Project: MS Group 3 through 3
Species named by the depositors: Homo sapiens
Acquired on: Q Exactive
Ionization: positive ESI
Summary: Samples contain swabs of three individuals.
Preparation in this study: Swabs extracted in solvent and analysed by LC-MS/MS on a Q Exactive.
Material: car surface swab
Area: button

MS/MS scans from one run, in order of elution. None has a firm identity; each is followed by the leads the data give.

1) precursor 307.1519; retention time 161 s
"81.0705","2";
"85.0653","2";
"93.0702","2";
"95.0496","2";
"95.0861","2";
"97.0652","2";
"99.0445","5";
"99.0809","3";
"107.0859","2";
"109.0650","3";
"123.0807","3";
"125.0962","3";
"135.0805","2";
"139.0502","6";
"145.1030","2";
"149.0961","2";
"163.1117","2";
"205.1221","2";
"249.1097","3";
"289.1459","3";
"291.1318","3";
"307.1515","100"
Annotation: Likely formula C15H24O5 ([M+Na]+, ion C15H24NaO5+). Estimated probability 0.75.
Peaks: 81.0705 C6H9+ | 85.0653 C5H9O+ | 93.0702 C7H9+ | 95.0496 C6H7O+ | 95.0861 C7H11+ | 97.0652 C6H9O+ | 99.0445 C5H7O2+ | 99.0809 C6H11O+ | 107.0859 C8H11+ | 109.0650 C7H9O+ | 135.0805 C9H11O+ | 149.0961 C10H13O+ | 163.1117 C11H15O+ | 205.1221 C13H17O2+ | 249.1097 C12H18NaO4+ loss of C3H6O | 307.1515 precursor

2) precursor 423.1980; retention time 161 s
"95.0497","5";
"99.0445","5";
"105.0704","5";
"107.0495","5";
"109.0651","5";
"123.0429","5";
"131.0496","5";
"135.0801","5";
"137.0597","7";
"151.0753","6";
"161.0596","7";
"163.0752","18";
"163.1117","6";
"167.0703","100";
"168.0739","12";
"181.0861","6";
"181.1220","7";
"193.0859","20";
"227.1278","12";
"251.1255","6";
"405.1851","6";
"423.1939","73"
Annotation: Tentative formulas, best first: C17H31N2O10+ (89% of fragment height). The first would be C17H30N2O10 as [M+H]+. Assuming C17H31N2O10+: peaks explained: 227.1278 C12H19O4+, 193.0859 C11H13O3+, 181.1220 C11H17O2+, 181.0861 C10H13O3+, 167.0703 C9H11O3+, 163.1117 C11H15O+, 163.0752 C10H11O2+, 161.0596 C10H9O2+, 151.0753 C9H11O2+, 137.0597 C8H9O2+, 135.0801 C9H11O+, 131.0496 C9H7O+, 109.0651 C7H9O+, 107.0495 C7H7O+, 105.0704 C8H9+, 99.0445 C5H7O2+, 95.0497 C6H7O+. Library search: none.

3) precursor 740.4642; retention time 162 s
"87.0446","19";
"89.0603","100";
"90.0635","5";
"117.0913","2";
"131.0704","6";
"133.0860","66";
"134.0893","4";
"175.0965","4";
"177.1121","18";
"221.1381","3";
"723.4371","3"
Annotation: Likely HO-PEG16-OH, OCCOCCOCCOCCOCCOCCOCCOCCOCCOCCOCCOCCOCCOCCOCCOCCO (C32H66O17, [M+NH4]+). Class: Organooxygen compounds. Estimated probability 0.84.
Possible structures for C32H66O17 [M+NH4]+ (probability): 0.84 HO-PEG16-OH, OCCOCCOCCOCCOCCOCCOCCOCCOCCOCCOCCOCCOCCOCCOCCOCCO | 0.16 not listed
Peaks: 87.0446 C4H7O2+ | 89.0603 C4H9O2+ (*CCOCCO) | 131.0704 C6H11O3+ | 133.0860 C6H13O3+ (*CCOCCOCCO) | 177.1121 C8H17O4+ (*CCOCCOCCOCCO)

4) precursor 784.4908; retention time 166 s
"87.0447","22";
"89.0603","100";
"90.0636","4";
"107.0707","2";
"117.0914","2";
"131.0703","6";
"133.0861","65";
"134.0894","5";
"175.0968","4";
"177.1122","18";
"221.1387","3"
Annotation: Likely HO-PEG17-OH, OCCOCCOCCOCCOCCOCCOCCOCCOCCOCCOCCOCCOCCOCCOCCOCCOCCO (C34H70O18, [M+NH4]+). Estimated probability 0.87.
Possible structures for C34H70O18 [M+NH4]+ (probability): 0.87 HO-PEG17-OH, OCCOCCOCCOCCOCCOCCOCCOCCOCCOCCOCCOCCOCCOCCOCCOCCOCCO | 0.13 not listed
Peaks: 87.0447 C4H7O2+ | 89.0603 C4H9O2+ (*CCOCCO) | 131.0703 C6H11O3+ | 133.0861 C6H13O3+ (*CCOCCOCCO) | 175.0968 C8H15O4+ | 177.1122 C8H17O4+ (*CCOCCOCCOCCO)

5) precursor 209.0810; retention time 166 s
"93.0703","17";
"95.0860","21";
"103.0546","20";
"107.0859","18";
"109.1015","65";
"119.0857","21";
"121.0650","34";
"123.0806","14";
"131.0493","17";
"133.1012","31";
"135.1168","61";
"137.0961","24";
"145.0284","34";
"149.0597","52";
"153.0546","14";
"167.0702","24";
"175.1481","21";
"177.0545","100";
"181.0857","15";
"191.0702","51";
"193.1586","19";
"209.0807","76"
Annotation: Tentatively Sinapaldehyde, COc1cc(C=CC=O)cc(OC)c1O (C11H12O4, [M+H]+). Estimated probability 0.53.
Possible structures for C11H12O4 [M+H]+ (probability): 0.53 Sinapaldehyde, COc1cc(C=CC=O)cc(OC)c1O | 0.47 not listed
Peaks: 93.0703 C7H9+ | 95.0860 C7H11+ | 103.0546 C8H7+ | 107.0859 C8H11+ | 109.1015 C8H13+ loss of C3O4 | 119.0857 C9H11+ loss of C2H2O4 | 121.0650 C8H9O+ loss of C3H4O3 | 131.0493 C9H7O+ loss of C2H6O3 | 137.0961 C9H13O+ loss of C2O3 | 145.0284 C9H5O2+ loss of C2H8O2 | 149.0597 C9H9O2+ loss of C2H4O2 | 153.0546 C8H9O3+ loss of C3H4O | 167.0702 C9H11O3+ loss of C2H2O | 177.0545 C10H9O3+ loss of CH4O | 181.0857 C10H13O3+ loss of CO | 191.0702 C11H11O3+ loss of H2O | 209.0807 precursor

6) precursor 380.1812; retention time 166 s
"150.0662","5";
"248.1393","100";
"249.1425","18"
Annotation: Likely CCCCCC(=O)Cc1cnc2ccn(C3OC(CO)C(O)C3O)c(=O)n12 (C18H25N3O6, [M+H]+). Class: Pyrimidine nucleosides. Estimated probability 0.76.
Possible structures for C18H25N3O6 [M+H]+ (probability): 0.76 CCCCCC(=O)Cc1cnc2ccn(C3OC(CO)C(O)C3O)c(=O)n12 | 0.24 not listed
Peaks: 150.0662 C7H8N3O+ | 248.1393 C13H18N3O2+ (*n1ccc2ncc(CC(=O)CCCCC)n2c1=O)

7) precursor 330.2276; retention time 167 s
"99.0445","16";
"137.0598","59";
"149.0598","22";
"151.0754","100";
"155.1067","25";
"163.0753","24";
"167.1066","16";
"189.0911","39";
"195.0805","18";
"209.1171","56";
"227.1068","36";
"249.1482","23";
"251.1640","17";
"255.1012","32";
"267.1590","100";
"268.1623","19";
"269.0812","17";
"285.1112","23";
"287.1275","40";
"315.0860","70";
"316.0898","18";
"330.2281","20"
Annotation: Likely formula C17H28O5 ([M+NH4]+, ion C17H32NO5+).

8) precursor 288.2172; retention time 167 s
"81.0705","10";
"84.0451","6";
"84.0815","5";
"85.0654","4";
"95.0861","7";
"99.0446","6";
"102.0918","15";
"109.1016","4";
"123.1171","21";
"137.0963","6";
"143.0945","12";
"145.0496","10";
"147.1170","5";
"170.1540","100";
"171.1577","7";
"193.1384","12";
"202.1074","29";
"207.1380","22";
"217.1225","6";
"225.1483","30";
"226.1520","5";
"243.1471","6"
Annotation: Ion formula probably C15H30NO4+. This scan alone may not settle the call. Estimated probability 0.89.
Peaks: 81.0705 C6H9+ | 85.0654 C5H9O+ | 95.0861 C7H11+ | 99.0446 C5H7O2+ | 109.1016 C8H13+ | 123.1171 C9H15+ | 137.0963 C9H13O+ | 145.0496 C6H9O4+ | 147.1170 C11H15+ | 170.1540 C10H20NO+ | 202.1074 C9H16NO4+ loss of C6H14 | 207.1380 C13H19O2+ loss of C2H11NO2 | 225.1483 C13H21O3+ loss of C2H9NO

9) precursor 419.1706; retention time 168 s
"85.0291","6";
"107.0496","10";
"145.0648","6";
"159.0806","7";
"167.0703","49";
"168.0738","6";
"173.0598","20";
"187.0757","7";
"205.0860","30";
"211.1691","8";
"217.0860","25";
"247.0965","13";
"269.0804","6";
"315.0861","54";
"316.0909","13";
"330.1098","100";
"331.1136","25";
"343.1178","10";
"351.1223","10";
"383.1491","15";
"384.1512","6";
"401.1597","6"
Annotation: [M+H]+ of C22H26O8; probably syringaresinol, COc1cc(C2OCC3C(c4cc(OC)c(O)c(OC)c4)OCC23)cc(OC)c1O or a near isomer. Estimated probability 0.79.
Possible structures for C22H26O8 [M+H]+ (probability): 0.44 syringaresinol, COc1cc(C2OCC3C(c4cc(OC)c(O)c(OC)c4)OCC23)cc(OC)c1O | 0.56 not listed
Peaks: 85.0291 C4H5O2+ | 107.0496 C7H7O+ | 145.0648 C10H9O+ | 159.0806 C11H11O+ | 167.0703 C9H11O3+ | 173.0598 C11H9O2+ | 187.0757 C12H11O2+ | 205.0860 C12H13O3+ | 217.0860 C13H13O3+ | 247.0965 C14H15O4+ | 269.0804 C16H13O4+ | 315.0861 C17H15O6+ | 330.1098 C18H18O6+• | 343.1178 C19H19O6+ loss of C3H8O2 | 351.1223 C21H19O5+ loss of CH8O3 | 383.1491 C22H23O6+ loss of 2 H2O | 401.1597 C22H25O7+ loss of H2O

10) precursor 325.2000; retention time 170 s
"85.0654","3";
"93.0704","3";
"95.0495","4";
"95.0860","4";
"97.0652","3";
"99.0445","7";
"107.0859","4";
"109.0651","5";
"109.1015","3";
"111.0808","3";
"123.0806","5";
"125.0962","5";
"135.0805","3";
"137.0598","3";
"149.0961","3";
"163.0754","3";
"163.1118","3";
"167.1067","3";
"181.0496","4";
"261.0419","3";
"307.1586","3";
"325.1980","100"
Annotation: Small ions: 135.0805 C9H11O+, 111.0808 C7H11O+, 109.1015 C8H13+, 109.0651 C7H9O+, 107.0859 C8H11+, 99.0445 C5H7O2+, 97.0652 C6H9O+, 95.0860 C7H11+, 95.0495 C6H7O+, 93.0704 C7H9+, 85.0654 C5H9O+. Tentative formulas, best first: C18H29O5+ (91% of fragment height). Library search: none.

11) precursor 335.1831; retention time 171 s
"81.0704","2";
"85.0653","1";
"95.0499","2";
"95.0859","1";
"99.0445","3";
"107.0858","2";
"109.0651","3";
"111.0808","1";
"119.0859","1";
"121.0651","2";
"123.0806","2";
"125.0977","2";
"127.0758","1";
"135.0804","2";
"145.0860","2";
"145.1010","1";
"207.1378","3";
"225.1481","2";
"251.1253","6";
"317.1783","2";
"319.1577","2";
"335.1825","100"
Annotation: Ion formula probably C17H28NaO5+. Another ion of the same compound would help confirm this. Estimated probability 0.77.
Peaks: 81.0704 C6H9+ | 85.0653 C5H9O+ | 95.0499 C6H7O+ | 95.0859 C7H11+ | 99.0445 C5H7O2+ | 107.0858 C8H11+ | 109.0651 C7H9O+ | 111.0808 C7H11O+ | 119.0859 C9H11+ | 121.0651 C8H9O+ | 127.0758 C7H11O2+ | 135.0804 C9H11O+ | 145.0860 C7H13O3+ | 145.1010 C11H13+ | 207.1378 C13H19O2+ | 225.1481 C13H21O3+ | 251.1253 C12H20NaO4+ loss of C5H8O | 335.1825 precursor

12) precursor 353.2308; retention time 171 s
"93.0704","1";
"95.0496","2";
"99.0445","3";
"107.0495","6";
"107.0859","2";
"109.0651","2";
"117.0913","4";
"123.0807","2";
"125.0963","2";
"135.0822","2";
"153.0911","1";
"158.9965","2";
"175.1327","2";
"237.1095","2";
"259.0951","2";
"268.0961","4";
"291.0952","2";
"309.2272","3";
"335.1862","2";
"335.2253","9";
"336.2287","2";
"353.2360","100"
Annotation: Small ions: 117.0913 C6H13O2+, 109.0651 C7H9O+, 107.0859 C8H11+, 107.0495 C7H7O+, 99.0445 C5H7O2+, 95.0496 C6H7O+, 93.0704 C7H9+. No formula scored well. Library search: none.

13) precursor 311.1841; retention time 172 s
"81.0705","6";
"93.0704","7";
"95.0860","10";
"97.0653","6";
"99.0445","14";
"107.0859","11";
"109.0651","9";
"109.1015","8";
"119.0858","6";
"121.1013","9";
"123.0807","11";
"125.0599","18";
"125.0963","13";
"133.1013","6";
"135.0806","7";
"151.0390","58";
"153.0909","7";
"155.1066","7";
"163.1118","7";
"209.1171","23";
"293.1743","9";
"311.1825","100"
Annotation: Losses from the precursor: H2O to 293.1743. Tentative formulas, best first: C17H27O5+ (100% of fragment height). Assuming C17H27O5+: main product ions: 293.1743 C17H25O4+, 209.1171 C12H17O3+, 163.1118 C11H15O+, 155.1066 C9H15O2+, 153.0909 C9H13O2+, 151.0390 C8H7O3+, 135.0806 C9H11O+, 133.1013 C10H13+, 125.0599 C7H9O2+, 121.1013 C9H13+, 119.0858 C9H11+, 109.1015 C8H13+, 109.0651 C7H9O+, 107.0859 C8H11+, 99.0445 C5H7O2+, 97.0653 C6H9O+, 95.0860 C7H11+, 93.0704 C7H9+, 81.0705 C6H9+. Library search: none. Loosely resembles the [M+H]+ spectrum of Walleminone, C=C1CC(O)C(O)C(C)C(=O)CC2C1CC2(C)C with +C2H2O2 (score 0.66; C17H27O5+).

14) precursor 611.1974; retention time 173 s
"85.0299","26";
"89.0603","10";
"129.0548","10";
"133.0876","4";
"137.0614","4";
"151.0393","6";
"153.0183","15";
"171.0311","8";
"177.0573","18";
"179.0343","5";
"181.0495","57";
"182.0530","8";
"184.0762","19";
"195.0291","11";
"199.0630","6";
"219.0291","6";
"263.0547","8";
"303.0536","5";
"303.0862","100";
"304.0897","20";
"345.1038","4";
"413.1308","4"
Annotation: [M+H]+ of C28H34O15; a weak lead is Neohesperidin, COc1ccc(C2CC(=O)c3c(O)cc(OC4OC(CO)C(O)C(O)C4OC4OC(C)C(O)C(O)C4O)cc3O2)cc1O or something close to it. Estimated probability 0.61.
Peaks: 89.0603 C4H9O2+ | 129.0548 C6H9O3+ | 151.0393 C8H7O3+ | 153.0183 C7H5O4+ | 179.0343 C9H7O4+ | 181.0495 C9H9O4+ | 195.0291 C9H7O5+ | 219.0291 C11H7O5+ | 263.0547 C13H11O6+ | 303.0862 C16H15O6+ | 345.1038 C11H21O12+

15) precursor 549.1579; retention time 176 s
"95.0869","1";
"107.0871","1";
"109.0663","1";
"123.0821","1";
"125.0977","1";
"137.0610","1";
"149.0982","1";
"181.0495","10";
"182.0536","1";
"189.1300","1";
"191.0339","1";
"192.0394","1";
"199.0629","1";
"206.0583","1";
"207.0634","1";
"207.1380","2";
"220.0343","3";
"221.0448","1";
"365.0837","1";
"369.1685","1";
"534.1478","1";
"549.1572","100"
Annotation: [M+Na]+ of C24H30O13; a weak lead is COc1cc(C(=O)OCC2OC(Oc3cc(OC)c(OC)c(OC)c3)C(O)C(O)C2O)cc(OC)c1O or something close to it. Class: Tannins. Estimated probability 0.52.
Possible structures for C24H30O13 [M+Na]+ (probability): 0.19 COc1cc(C(=O)OCC2OC(Oc3cc(OC)c(OC)c(OC)c3)C(O)C(O)C2O)cc(OC)c1O | 0.03 COc1cc(OC)c(OC2OC(COC(=O)c3cc(OC)c(O)c(OC)c3)C(O)C(O)C2O)c(OC)c1 (in silico) | 0.78 not listed
Peaks: 137.0610 C8H9O2+ | 181.0495 C9H9O4+ | 191.0339 C10H7O4+ | 192.0394 C8H9NaO4+• | 207.0634 C9H12NaO4+ | 207.1380 C13H19O2+ | 220.0343 C9H9NaO5+• | 221.0448 C11H9O5+ | 365.0837 C15H18NaO9+ | 369.1685 C20H26NaO5+ | 549.1572 precursor

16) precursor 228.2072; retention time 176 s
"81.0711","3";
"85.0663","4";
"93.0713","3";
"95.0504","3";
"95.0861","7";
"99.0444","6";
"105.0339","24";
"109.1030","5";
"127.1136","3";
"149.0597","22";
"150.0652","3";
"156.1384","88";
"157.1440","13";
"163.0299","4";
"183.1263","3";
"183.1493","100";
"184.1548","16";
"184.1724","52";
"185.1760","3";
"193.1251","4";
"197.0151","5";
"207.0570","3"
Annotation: Ion formula probably C12H26N3O+. The call may need more than this one scan. Estimated probability 0.71.
Peaks: 95.0861 C7H11+ | 105.0339 C7H5O+ | 156.1384 C9H18NO+ loss of C3H8N2 | 183.1493 C10H19N2O+ loss of C2H7N

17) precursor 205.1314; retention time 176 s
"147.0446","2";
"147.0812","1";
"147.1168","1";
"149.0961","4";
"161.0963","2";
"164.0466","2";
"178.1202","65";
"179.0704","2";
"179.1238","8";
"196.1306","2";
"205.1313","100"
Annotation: Ion formula probably C10H18N2NaO+. Estimated probability 0.85.
Peaks: 149.0961 C10H13O+ loss of H5N2Na | 178.1202 C9H17NNaO+ loss of HCN | 205.1313 precursor

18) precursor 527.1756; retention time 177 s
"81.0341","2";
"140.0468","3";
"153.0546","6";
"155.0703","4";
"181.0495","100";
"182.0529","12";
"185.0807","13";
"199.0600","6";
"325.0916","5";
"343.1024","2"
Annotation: [M+H]+ of C24H30O13; a weak lead is COc1cc(C(=O)OCC2OC(Oc3cc(OC)c(OC)c(OC)c3)C(O)C(O)C2O)cc(OC)c1O or something close to it. Estimated probability 0.53.
Possible structures for C24H30O13 [M+H]+ (probability): 0.12 COc1cc(C(=O)OCC2OC(Oc3cc(OC)c(OC)c(OC)c3)C(O)C(O)C2O)cc(OC)c1O | 0.04 COc1cc(OC)c(OC2OC(COC(=O)c3cc(OC)c(O)c(OC)c3)C(O)C(O)C2O)c(OC)c1 (in silico) | 0.84 not listed
Peaks: 153.0546 C8H9O3+ | 155.0703 C8H11O3+ | 181.0495 C9H9O4+ | 185.0807 C9H13O4+ | 199.0600 C9H11O5+ | 325.0916 C15H17O8+

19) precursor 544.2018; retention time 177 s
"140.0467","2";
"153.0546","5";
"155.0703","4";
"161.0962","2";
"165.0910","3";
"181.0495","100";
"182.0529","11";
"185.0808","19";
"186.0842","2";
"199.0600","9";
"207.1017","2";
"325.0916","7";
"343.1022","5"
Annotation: [M+NH4]+ of C24H30O13; a weak lead is COc1cc(C(=O)OCC2OC(Oc3cc(OC)c(OC)c(OC)c3)C(O)C(O)C2O)cc(OC)c1O or something close to it. Estimated probability 0.53.
Possible structures for C24H30O13 [M+NH4]+ (probability): 0.38 COc1cc(C(=O)OCC2OC(Oc3cc(OC)c(OC)c(OC)c3)C(O)C(O)C2O)cc(OC)c1O | 0.62 not listed
Peaks: 153.0546 C8H9O3+ | 181.0495 C9H9O4+ | 185.0808 C9H13O4+ | 199.0600 C9H11O5+ | 325.0916 C15H17O8+ | 343.1022 C15H19O9+

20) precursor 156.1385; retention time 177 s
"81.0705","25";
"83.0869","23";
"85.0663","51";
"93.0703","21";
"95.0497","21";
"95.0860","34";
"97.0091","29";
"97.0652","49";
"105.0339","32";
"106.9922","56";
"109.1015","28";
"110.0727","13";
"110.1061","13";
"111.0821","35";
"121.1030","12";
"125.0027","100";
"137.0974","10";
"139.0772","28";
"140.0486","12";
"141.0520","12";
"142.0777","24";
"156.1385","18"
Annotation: Composition C9H18NO+; not identified further. Much of the strong signal is not assigned to this ion.

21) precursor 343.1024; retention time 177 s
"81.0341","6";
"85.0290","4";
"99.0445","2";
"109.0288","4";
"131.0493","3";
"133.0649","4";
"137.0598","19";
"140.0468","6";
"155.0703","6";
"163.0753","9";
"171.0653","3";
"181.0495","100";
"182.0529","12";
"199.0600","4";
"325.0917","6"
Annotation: [M+H-H2O]+ of C15H20O10; a weak lead is COc1cc(C(=O)OCC2OC(O)C(O)C(O)C2O)cc(OC)c1O or something close to it. Estimated probability 0.51.
Possible structures for C15H20O10 [M+H-H2O]+ (probability): 0.40 COc1cc(C(=O)OCC2OC(O)C(O)C(O)C2O)cc(OC)c1O | 0.08 Benzoic acid + 1O, 2MeO, O-Hex, COc1cc(C(=O)OC2OC(CO)C(O)C(O)C2O)cc(OC)c1O | 0.03 COc1cc(C(=O)OC2C(O)OC(CO)C(O)C2O)cc(OC)c1O | 0.49 not listed
Peaks: 81.0341 C5H5O+ | 133.0649 C9H9O+ | 137.0598 C8H9O2+ | 155.0703 C8H11O3+ | 163.0753 C10H11O2+ | 181.0495 C9H9O4+ | 199.0600 C9H11O5+ | 325.0917 C15H17O8+ loss of H2O

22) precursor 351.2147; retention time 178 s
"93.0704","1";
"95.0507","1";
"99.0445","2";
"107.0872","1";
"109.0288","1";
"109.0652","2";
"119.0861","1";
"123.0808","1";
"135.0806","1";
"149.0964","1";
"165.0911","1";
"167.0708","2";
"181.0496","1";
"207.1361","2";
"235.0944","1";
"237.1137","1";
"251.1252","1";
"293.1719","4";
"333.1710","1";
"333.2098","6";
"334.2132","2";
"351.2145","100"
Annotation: Likely formula C18H32O5 ([M+Na]+, ion C18H32NaO5+). This scan alone may not settle the call. Estimated probability 0.81.
Peaks: 93.0704 C7H9+ | 99.0445 C5H7O2+ | 109.0288 C6H5O2+ | 109.0652 C7H9O+ | 119.0861 C9H11+ | 135.0806 C9H11O+ | 149.0964 C10H13O+ | 165.0911 C10H13O2+ | 167.0708 C9H11O3+ | 207.1361 C11H20NaO2+ | 235.0944 C11H16NaO4+ | 251.1252 C12H20NaO4+ | 293.1719 C15H26NaO4+ loss of C3H6O | 351.2145 precursor
